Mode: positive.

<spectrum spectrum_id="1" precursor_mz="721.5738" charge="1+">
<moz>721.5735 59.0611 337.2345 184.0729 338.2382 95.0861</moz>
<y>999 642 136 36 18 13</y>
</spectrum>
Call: Tentative composition C47H77O5+. Another ion of the same compound would help confirm this. Retention time: 10.4 min.

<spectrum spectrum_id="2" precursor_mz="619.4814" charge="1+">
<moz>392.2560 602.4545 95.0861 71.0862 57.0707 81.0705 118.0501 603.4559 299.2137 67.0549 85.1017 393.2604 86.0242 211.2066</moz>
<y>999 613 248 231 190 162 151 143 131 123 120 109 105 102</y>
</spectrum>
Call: Ranked ion formulas (unconfirmed): C35H63N4O5+ (score 0.21, explains 91%). Low-mass fragments fit 118.0501 C4H8NO3+, 95.0861 C7H11+, 86.0242 C3H4NO2+, 85.1017 C6H13+, 81.0705 C6H9+, 71.0862 C5H11+, 67.0549 C5H7+, 57.0707 C4H9+. Retention time: 10.0 min.

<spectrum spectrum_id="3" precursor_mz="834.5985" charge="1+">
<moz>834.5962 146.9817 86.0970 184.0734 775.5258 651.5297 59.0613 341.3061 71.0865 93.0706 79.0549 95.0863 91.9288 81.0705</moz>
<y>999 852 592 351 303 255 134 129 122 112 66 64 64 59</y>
<annotation>"precursor" "C2H5NaO4P+" "C5H12N+" "" "C43H77NaO8P+ (C3H9N lost)" "" "" "C21H41O3+" "C5H11+" "C7H9+" "C6H7+" "C7H11+" "" "C6H9+"</annotation>
</spectrum>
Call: Likely formula C46H86NO8P ([M+Na]+, ion C46H86NNaO8P+). Class: Glycerophospholipids. (p = 0.82). Retention time: 10.3 min.

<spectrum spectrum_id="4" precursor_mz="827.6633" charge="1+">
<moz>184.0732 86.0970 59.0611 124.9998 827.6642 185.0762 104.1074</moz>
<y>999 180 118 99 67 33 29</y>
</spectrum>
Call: Low-mass fragments fit 86.0970 C5H12N+, 59.0611 C2H7N2+. Retention time: 10.1 min.

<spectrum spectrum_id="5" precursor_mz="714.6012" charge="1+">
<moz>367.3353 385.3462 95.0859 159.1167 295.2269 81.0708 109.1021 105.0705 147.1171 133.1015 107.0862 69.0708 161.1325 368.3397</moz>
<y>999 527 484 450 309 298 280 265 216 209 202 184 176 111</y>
<annotation>"C27H43+" "C27H45O+" "C7H11+" "C12H15+" "C18H31O3+" "C6H9+" "C8H13+" "C8H9+" "C11H15+" "C10H13+" "C8H11+" "C5H9+" "C12H17+" ""</annotation>
</spectrum>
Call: Likely formula C45H76O5 ([M+NH4]+, ion C45H80NO5+). Class: Steroids and steroid derivatives. (p = 0.80). Retention time: 10.4 min.

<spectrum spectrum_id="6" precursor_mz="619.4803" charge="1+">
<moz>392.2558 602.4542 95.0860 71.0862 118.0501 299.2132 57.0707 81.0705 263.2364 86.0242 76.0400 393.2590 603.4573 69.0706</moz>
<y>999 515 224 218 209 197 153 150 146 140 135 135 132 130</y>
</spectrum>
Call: Ranked ion formulas (unconfirmed): C35H63N4O5+ (score 0.37, explains 91%). Losses from the precursor: NH3 to 602.4542. Low-mass fragments fit 118.0501 C4H8NO3+, 95.0860 C7H11+, 86.0242 C3H4NO2+, 81.0705 C6H9+, 76.0400 C2H6NO2+, 71.0862 C5H11+, 69.0706 C5H9+, 57.0707 C4H9+. Retention time: 10.4 min.

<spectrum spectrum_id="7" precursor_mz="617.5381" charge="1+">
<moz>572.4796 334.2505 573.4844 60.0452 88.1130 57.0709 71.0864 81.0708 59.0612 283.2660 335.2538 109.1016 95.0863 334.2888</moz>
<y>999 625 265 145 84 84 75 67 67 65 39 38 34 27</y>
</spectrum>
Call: Low-mass fragments fit 88.1130 C5H14N+, 81.0708 C6H9+, 71.0864 C5H11+, 60.0452 C2H6NO+, 59.0612 C2H7N2+, 57.0709 C4H9+. Retention time: 10.4 min.

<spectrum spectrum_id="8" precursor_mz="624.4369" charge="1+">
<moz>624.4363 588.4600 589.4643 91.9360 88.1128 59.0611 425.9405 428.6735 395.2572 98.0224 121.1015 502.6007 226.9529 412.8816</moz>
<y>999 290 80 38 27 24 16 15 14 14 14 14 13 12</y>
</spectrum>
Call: Low-mass fragments fit 88.1128 C5H14N+, 59.0611 C2H7N2+. Retention time: 10.1 min.

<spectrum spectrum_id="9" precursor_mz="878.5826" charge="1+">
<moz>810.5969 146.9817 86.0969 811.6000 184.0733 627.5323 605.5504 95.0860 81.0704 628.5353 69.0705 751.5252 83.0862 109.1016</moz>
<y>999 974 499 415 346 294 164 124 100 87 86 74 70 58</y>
<annotation>"" "C2H5NaO4P+" "C5H12N+" "" "" "" "" "C7H11+" "C6H9+" "" "C5H9+" "" "C6H11+" "C8H13+"</annotation>
</spectrum>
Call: Tentative composition C47H86NNaO10P+. Another ion of the same compound would help confirm this. (p = 0.57). Retention time: 10.5 min.

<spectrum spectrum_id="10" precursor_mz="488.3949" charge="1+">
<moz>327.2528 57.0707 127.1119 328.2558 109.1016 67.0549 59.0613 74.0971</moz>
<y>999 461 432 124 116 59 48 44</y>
<annotation>"C19H35O4+ (C8H19NO2 lost)" "C4H9+" "C8H15O+" "" "C8H13+" "C5H7+" "" ""</annotation>
</spectrum>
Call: Tentative composition C27H54NO6+. Retention time: 10.1 min.

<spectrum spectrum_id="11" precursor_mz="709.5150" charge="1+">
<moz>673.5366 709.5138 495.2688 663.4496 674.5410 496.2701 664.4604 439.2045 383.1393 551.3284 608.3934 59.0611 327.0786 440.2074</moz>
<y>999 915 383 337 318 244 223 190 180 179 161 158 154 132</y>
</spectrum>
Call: Tentative composition C39H75NaO7P+. Another ion of the same compound would help confirm this. Much of the strong signal is not assigned to this ion. Retention time: 10.2 min.

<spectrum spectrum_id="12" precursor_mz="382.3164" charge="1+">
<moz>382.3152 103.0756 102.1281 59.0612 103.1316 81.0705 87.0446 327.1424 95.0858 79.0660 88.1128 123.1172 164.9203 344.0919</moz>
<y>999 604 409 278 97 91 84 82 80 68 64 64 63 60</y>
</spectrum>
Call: Ranked ion formulas (unconfirmed): C20H40N5O2+ (score 0.20, explains 55%). Low-mass fragments fit 123.1172 C9H15+, 102.1281 C6H16N+, 95.0858 C7H11+, 88.1128 C5H14N+, 87.0446 C4H7O2+, 81.0705 C6H9+, 59.0612 C2H7N2+. Retention time: 10.2 min.

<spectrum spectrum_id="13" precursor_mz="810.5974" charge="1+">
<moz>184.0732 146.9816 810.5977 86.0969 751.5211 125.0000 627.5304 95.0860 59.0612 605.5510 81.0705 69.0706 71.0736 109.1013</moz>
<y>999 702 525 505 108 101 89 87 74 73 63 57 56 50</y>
<annotation>"" "" "precursor" "C5H12N+" "" "C2H6O4P+" "" "C7H11+" "" "C39H73O4+" "C6H9+" "C5H9+" "" "C8H13+"</annotation>
</spectrum>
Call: Tentative composition C46H85NO8P+. Class: Glycerophospholipids. A better scan would help confirm this. (p = 0.89). Retention time: 10.4 min.

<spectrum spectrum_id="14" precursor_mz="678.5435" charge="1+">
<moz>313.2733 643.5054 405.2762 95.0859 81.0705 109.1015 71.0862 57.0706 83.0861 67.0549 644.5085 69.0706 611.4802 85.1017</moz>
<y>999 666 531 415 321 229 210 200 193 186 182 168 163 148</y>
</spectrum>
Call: Low-mass fragments fit 109.1015 C8H13+, 95.0859 C7H11+, 85.1017 C6H13+, 83.0861 C6H11+, 81.0705 C6H9+, 71.0862 C5H11+, 69.0706 C5H9+, 67.0549 C5H7+, 57.0706 C4H9+. Retention time: 10.0 min.

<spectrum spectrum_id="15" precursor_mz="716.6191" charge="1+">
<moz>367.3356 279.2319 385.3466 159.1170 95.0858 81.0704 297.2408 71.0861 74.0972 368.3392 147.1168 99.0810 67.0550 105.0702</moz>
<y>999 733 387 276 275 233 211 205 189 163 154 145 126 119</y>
<annotation>"C27H43+" "C18H31O2+" "C27H45O+" "C12H15+" "C7H11+" "C6H9+" "" "C5H11+" "" "" "C11H15+" "C6H11O+" "C5H7+" "C8H9+"</annotation>
</spectrum>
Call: Tentative composition C45H82NO5+. (p = 0.56). Retention time: 9.9 min.

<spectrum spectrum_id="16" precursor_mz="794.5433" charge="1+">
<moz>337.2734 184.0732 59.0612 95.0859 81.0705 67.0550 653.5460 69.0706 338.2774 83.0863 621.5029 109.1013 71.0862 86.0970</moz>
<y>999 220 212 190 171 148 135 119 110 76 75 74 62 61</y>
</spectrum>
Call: Low-mass fragments fit 109.1013 C8H13+, 95.0859 C7H11+, 86.0970 C5H12N+, 83.0863 C6H11+, 81.0705 C6H9+, 71.0862 C5H11+, 69.0706 C5H9+, 67.0550 C5H7+, 59.0612 C2H7N2+. Retention time: 10.3 min.

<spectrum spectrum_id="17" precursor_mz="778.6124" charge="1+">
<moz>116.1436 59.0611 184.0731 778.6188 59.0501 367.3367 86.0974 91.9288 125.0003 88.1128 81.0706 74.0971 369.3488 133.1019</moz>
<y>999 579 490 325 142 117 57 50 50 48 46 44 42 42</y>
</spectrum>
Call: Low-mass fragments fit 116.1436 C7H18N+, 86.0974 C5H12N+, 59.0611 C2H7N2+, 59.0501 C3H7O+. Retention time: 10.4 min.

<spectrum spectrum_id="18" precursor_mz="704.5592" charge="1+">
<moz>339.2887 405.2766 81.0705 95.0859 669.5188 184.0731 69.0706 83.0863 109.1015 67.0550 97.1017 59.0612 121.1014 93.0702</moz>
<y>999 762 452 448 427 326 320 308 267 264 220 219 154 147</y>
<annotation>"C21H39O3+" "C21H42O5P+" "C6H9+" "C7H11+" "" "" "C5H9+" "C6H11+" "C8H13+" "C5H7+" "C7H13+" "" "C9H13+" "C7H9+"</annotation>
</spectrum>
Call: Tentative composition C39H79NO7P+. Class: Glycerophospholipids. A better scan would help confirm this. (p = 0.86). Retention time: 10.2 min.

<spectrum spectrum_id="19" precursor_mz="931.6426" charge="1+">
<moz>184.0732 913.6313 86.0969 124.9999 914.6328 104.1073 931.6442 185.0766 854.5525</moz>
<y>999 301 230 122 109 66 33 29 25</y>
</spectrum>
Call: Low-mass fragments fit 104.1073 C5H14NO+, 86.0969 C5H12N+. Retention time: 10.0 min.

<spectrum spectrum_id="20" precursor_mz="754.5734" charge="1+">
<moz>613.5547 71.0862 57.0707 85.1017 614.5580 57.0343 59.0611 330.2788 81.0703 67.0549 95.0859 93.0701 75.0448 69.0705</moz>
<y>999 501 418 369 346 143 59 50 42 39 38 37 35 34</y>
<annotation>"C41H73O3+ (C2H8NO4P lost)" "C5H11+" "C4H9+" "C6H13+" "" "C3H5O+" "" "C22H36NO+" "C6H9+" "" "" "" "" ""</annotation>
</spectrum>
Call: Tentative composition C43H81NO7P+. Class: Glycerophospholipids. (p = 0.88). Retention time: 10.5 min.

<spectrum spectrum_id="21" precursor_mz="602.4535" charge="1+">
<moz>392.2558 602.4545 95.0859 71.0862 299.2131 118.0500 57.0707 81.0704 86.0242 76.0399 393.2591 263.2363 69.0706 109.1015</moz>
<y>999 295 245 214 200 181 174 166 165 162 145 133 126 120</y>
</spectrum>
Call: Ranked ion formulas (unconfirmed): C33H65NO6P+ (score 0.58, explains 95%). Assuming C33H65NO6P+: fragment formulas: 392.2558 C19H39NO5P+, 263.2363 C18H31O+, 118.0500 C4H8NO3+, 109.1015 C8H13+, 95.0859 C7H11+, 86.0242 C3H4NO2+, 81.0704 C6H9+, 76.0399 C2H6NO2+, 71.0862 C5H11+, 69.0706 C5H9+, 57.0707 C4H9+. Retention time: 10.4 min.

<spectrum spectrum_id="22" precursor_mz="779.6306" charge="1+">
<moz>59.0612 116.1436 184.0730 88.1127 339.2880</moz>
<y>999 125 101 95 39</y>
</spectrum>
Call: Low-mass fragments fit 116.1436 C7H18N+, 88.1127 C5H14N+, 59.0612 C2H7N2+. Retention time: 10.2 min.

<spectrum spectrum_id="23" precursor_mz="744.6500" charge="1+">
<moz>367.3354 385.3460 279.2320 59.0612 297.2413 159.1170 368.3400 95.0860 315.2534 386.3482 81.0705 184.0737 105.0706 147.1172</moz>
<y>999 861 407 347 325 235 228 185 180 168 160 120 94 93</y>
<annotation>"C27H43+" "C27H45O+" "C18H31O2+" "" "C18H33O3+" "C12H15+" "" "C7H11+" "C18H35O4+" "" "C6H9+" "" "C8H9+" "C11H15+"</annotation>
</spectrum>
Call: Tentative composition C47H86NO5+. (p = 0.53). Retention time: 10.4 min.

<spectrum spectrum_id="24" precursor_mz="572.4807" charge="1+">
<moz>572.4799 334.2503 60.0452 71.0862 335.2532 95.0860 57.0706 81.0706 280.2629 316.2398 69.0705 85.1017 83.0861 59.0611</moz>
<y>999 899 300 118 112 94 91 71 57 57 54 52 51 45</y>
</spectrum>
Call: Low-mass fragments fit 95.0860 C7H11+, 85.1017 C6H13+, 83.0861 C6H11+, 81.0706 C6H9+, 71.0862 C5H11+, 69.0705 C5H9+, 60.0452 C2H6NO+, 59.0611 C2H7N2+, 57.0706 C4H9+. Retention time: 10.3 min.

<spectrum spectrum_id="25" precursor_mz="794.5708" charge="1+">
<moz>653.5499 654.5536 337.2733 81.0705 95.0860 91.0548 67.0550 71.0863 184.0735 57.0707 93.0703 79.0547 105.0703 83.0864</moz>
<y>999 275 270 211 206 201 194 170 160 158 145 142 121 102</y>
<annotation>"" "" "C21H37O3+" "C6H9+" "C7H11+" "C7H7+" "C5H7+" "C5H11+" "" "C4H9+" "C7H9+" "C6H7+" "C8H9+" "C6H11+"</annotation>
</spectrum>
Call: The ion is C45H81NO8P+. Class: Glycerophospholipids. (p = 1.00). Retention time: 10.2 min.

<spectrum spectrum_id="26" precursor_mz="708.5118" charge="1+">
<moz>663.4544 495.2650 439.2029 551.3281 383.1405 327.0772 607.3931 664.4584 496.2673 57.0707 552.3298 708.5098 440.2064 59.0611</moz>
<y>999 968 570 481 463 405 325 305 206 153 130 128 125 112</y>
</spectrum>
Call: Losses from the precursor: C2H7N to 663.4544. Low-mass fragments fit 59.0611 C2H7N2+, 57.0707 C4H9+. Retention time: 10.4 min.

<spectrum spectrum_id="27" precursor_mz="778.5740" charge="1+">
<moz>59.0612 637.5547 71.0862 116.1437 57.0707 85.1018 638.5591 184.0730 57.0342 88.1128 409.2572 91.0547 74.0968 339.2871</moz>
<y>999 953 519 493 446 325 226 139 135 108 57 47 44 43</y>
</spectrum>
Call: Tentative composition C45H81NO7P+. Retention time: 10.1 min.

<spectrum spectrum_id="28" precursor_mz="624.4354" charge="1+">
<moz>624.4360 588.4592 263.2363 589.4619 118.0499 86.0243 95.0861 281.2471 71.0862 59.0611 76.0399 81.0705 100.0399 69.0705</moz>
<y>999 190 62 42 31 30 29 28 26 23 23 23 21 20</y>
<annotation>"precursor" "C34H63NNaO5+ (HCl lost)" "" "" "C4H8NO3+" "C3H4NO2+" "C7H11+" "" "C5H11+" "" "C2H6NO2+" "C6H9+" "C4H6NO2+" "C5H9+"</annotation>
</spectrum>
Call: Tentative composition C34H64ClNNaO5+. (p = 0.52). Retention time: 10.4 min.

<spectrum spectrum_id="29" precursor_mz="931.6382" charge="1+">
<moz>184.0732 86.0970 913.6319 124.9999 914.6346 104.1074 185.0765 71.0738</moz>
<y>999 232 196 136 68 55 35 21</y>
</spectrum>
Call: Losses from the precursor: H2O to 913.6319. Low-mass fragments fit 104.1074 C5H14NO+, 86.0970 C5H12N+. Retention time: 10.5 min.

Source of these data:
Species: Homo sapiens
Preparation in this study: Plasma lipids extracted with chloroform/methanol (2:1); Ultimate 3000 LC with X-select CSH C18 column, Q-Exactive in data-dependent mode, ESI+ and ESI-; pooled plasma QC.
Material: plasma
Extract: chloroform/methanol (2:1)
Dataset: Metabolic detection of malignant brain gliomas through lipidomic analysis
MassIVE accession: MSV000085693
